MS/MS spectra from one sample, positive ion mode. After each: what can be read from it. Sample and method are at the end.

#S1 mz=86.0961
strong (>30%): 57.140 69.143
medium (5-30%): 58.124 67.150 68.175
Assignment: The ion is C5H12N+. A better scan would help confirm this. Some main peaks are unassigned, so the spectrum may be mixed. Observed at 4.8 min.

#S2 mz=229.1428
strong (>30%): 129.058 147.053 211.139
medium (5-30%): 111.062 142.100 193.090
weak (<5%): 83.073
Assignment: Best ion formula, uncertain: C12H21O4+. A better scan would help confirm this. Some main peaks are unassigned, so the spectrum may be mixed. Observed at 4.5 min.

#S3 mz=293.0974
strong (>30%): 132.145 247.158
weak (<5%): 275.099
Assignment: Best ion formula, uncertain: C10H17N2O8+. Another ion of the same compound would help confirm this. Some main peaks are unassigned, so the spectrum may be mixed. Observed at 3.6 min.

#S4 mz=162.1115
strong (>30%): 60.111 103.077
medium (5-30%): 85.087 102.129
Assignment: Best ion formula, uncertain: C7H16NO3+. A better scan would help confirm this. Some main peaks are unassigned, so the spectrum may be mixed. Observed at 1.9 min.

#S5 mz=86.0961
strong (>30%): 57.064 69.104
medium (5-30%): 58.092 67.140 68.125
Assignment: Best ion formula, uncertain: C5H12N+. A better scan would help confirm this. Some main peaks are unassigned, so the spectrum may be mixed. Observed at 4.8 min.

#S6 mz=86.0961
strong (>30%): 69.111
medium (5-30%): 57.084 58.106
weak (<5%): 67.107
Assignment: Best ion formula, uncertain: C5H12N+. A better scan would help confirm this. Some main peaks are unassigned, so the spectrum may be mixed. Observed at 4.6 min.

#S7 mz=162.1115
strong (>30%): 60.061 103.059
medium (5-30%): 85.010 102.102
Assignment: Best ion formula, uncertain: C7H16NO3+. A better scan would help confirm this. Some main peaks are unassigned, so the spectrum may be mixed. Observed at 2.1 min.

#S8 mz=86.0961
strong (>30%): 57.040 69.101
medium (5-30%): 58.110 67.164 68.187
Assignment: The ion is C5H12N+. A better scan would help confirm this. Some main peaks are unassigned, so the spectrum may be mixed. Observed at 4.7 min.

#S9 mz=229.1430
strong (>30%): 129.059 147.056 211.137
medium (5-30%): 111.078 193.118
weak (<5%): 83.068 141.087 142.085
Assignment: The ion is C12H21O4+. A better scan would help confirm this. Some main peaks are unassigned, so the spectrum may be mixed. Observed at 5.6 min.

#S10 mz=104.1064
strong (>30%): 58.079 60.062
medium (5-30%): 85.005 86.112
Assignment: Best ion formula, uncertain: C5H14NO+. A better scan would help confirm this. Some main peaks are unassigned, so the spectrum may be mixed. Observed at 1.9 min.

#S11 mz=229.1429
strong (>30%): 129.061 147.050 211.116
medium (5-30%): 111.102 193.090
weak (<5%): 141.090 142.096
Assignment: Best ion formula, uncertain: C12H21O4+. A better scan would help confirm this. Some main peaks are unassigned, so the spectrum may be mixed. Observed at 6.2 min.

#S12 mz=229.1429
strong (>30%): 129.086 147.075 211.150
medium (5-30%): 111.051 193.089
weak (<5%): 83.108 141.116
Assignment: Best ion formula, uncertain: C12H21O4+. A better scan would help confirm this. Some main peaks are unassigned, so the spectrum may be mixed. Observed at 6.7 min.

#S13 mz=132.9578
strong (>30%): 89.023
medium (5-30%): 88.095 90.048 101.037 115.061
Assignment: Reads as inorganic or metal-containing ion. A better scan would help confirm this. Observed at 6.7 min.

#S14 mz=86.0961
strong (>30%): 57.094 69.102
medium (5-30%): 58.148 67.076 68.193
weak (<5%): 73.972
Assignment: Best ion formula, uncertain: C5H12N+. A better scan would help confirm this. Some main peaks are unassigned, so the spectrum may be mixed. Observed at 4.7 min.

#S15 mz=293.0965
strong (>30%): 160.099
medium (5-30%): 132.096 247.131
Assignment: The ion is C10H17N2O8+. A better scan would help confirm this. Observed at 2.0 min.

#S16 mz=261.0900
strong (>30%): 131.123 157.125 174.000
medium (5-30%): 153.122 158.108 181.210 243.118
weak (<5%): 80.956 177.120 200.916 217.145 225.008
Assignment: Best ion formula, uncertain: C8H18N2NaO4S+. A better scan would help confirm this. Some main peaks are unassigned, so the spectrum may be mixed. Observed at 1.9 min.

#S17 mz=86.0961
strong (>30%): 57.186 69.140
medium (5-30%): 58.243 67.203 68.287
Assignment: Best ion formula, uncertain: C5H12N+. A better scan would help confirm this. Some main peaks are unassigned, so the spectrum may be mixed. Observed at 4.6 min.

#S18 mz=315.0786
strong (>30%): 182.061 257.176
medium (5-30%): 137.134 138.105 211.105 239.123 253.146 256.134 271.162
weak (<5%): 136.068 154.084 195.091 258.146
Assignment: Best ion formula, uncertain: C10H16N2NaO8+. A better scan would help confirm this. Some main peaks are unassigned, so the spectrum may be mixed. Observed at 2.6 min.

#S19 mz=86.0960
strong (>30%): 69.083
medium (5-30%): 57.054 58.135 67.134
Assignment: Best ion formula, uncertain: C5H12N+. A better scan would help confirm this. Some main peaks are unassigned, so the spectrum may be mixed. Observed at 4.6 min.

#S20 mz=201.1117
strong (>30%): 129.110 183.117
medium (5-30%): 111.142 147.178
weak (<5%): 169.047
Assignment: Best ion formula, uncertain: C10H17O4+. A better scan would help confirm this. Some main peaks are unassigned, so the spectrum may be mixed. Observed at 6.2 min.

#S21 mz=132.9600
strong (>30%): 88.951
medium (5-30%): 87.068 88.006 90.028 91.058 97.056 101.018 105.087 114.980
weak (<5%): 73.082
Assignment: Reads as inorganic or metal-containing ion. A better scan would help confirm this. Observed at 5.7 min.

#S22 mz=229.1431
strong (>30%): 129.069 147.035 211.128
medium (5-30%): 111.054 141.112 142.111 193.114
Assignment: Best ion formula, uncertain: C12H21O4+. A better scan would help confirm this. Some main peaks are unassigned, so the spectrum may be mixed. Observed at 3.4 min.

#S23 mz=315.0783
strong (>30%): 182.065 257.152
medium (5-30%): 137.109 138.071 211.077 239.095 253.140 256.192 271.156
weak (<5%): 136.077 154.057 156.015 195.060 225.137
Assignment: Best ion formula, uncertain: C10H16N2NaO8+. A better scan would help confirm this. Some main peaks are unassigned, so the spectrum may be mixed. Observed at 2.1 min.

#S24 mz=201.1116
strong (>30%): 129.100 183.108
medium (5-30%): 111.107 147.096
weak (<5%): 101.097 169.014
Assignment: Best ion formula, uncertain: C10H17O4+. A better scan would help confirm this. Some main peaks are unassigned, so the spectrum may be mixed. Observed at 6.6 min.

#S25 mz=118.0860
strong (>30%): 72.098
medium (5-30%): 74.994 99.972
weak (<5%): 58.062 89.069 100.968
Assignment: Best ion formula, uncertain: C5H12NO2+. Some main peaks are unassigned, so the spectrum may be mixed. Observed at 6.9 min.

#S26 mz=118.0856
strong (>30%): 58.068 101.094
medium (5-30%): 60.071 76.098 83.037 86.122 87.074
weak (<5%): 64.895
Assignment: Best ion formula, uncertain: C5H12NO2+. Some main peaks are unassigned, so the spectrum may be mixed. Observed at 1.9 min.

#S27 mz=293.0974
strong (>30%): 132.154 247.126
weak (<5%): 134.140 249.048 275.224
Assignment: Best ion formula, uncertain: C10H17N2O8+. Another ion of the same compound would help confirm this. Some main peaks are unassigned, so the spectrum may be mixed. Observed at 4.5 min.

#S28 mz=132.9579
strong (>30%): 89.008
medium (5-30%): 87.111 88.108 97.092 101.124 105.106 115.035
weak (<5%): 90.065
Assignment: Reads as inorganic or metal-containing ion. A better scan would help confirm this. Observed at 6.0 min.

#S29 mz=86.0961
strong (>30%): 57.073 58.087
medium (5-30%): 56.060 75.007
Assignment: Best ion formula, uncertain: C5H12N+. A better scan would help confirm this. Some main peaks are unassigned, so the spectrum may be mixed. Observed at 4.7 min.

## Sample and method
Organism: Homo sapiens
Acquired on: LTQ Orbitrap Velos (Thermo Scientific)
Preparation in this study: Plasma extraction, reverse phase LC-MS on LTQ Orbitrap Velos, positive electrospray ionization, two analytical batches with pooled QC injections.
Material: maternal plasma
Title: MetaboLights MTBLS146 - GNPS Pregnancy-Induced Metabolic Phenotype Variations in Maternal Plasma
